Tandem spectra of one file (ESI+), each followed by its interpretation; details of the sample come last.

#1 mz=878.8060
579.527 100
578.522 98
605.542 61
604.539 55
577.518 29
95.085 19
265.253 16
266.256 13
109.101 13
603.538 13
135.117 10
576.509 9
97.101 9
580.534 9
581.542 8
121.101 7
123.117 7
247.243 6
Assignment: Ion formula probably C55H106NO6+. The selected precursor is its M+2 isotope peak. Retention 1692 s.

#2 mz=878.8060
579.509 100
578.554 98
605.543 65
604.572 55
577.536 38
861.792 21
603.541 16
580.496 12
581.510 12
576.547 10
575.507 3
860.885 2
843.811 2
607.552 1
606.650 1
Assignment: The ion is C55H106NO6+. The selected precursor is its M+2 isotope peak. Retention 1692 s.

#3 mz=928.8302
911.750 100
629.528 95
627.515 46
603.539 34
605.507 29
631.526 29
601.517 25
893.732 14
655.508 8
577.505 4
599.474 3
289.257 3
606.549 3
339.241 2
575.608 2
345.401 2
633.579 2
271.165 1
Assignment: The ion is C59H110NO6+. Some main peaks are unassigned, so the spectrum may be mixed. Retention 1693 s.

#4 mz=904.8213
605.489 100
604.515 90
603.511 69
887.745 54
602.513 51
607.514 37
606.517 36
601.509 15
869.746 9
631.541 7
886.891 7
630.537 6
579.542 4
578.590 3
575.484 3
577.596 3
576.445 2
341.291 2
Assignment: The ion is C57H108NO6+. The selected precursor is its M+2 isotope peak. Retention 1694 s.

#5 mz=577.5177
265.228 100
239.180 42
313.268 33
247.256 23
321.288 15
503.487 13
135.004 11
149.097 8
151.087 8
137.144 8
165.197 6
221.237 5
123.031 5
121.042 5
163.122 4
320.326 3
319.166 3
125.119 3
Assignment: Ion formula probably C37H69O4+. A better scan would help confirm this. Some main peaks are unassigned, so the spectrum may be mixed. Retention 1695 s.

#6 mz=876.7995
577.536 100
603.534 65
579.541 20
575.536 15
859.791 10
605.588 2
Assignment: The ion is C55H106NO6+. Retention 1696 s.

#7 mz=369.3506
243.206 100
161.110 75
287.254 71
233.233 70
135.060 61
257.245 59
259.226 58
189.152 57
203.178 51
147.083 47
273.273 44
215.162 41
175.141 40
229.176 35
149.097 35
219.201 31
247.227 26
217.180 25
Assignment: Ion formula probably C27H45+. A better scan would help confirm this. Some main peaks are unassigned, so the spectrum may be mixed. Retention 1697 s.

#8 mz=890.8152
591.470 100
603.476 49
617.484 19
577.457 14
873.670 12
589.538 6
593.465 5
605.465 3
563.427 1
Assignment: The ion is C56H108NO6+. A better scan would help confirm this. Some main peaks are unassigned, so the spectrum may be mixed. Retention 1697 s.

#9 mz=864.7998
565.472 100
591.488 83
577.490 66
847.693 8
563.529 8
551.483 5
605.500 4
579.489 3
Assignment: The ion is C54H106NO6+. Some main peaks are unassigned, so the spectrum may be mixed. Retention 1697 s.

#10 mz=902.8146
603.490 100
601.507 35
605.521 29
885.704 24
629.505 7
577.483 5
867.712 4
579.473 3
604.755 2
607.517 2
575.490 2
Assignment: Ion formula probably C57H108NO6+. Retention 1701 s.

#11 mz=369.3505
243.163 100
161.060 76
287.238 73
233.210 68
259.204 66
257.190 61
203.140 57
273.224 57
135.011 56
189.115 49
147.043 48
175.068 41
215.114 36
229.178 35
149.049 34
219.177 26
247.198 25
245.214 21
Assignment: Ion formula probably C27H45+. A better scan would help confirm this. Some main peaks are unassigned, so the spectrum may be mixed. Retention 1705 s.

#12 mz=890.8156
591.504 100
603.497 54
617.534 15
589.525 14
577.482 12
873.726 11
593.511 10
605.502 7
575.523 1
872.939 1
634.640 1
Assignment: Ion formula probably C56H108NO6+. Retention 1705 s.

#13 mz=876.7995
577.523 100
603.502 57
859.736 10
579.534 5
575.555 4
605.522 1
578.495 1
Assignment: The ion is C55H106NO6+. Retention 1706 s.

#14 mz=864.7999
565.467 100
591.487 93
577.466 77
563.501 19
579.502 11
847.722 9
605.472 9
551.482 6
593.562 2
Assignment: The ion is C54H106NO6+. A better scan would help confirm this. Some main peaks are unassigned, so the spectrum may be mixed. Retention 1706 s.

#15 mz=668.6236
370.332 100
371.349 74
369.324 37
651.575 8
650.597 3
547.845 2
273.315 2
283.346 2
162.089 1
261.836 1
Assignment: Ion formula probably C45H80NO2+. The selected precursor is its M+2 isotope peak. Retention 1707 s.

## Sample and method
Organism or sample type: Homo sapiens
MS platform: LTQ Velos ETD
Clinical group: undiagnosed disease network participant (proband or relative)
Method: LC-MS/MS lipidomics positive mode
Material: blood plasma
Project: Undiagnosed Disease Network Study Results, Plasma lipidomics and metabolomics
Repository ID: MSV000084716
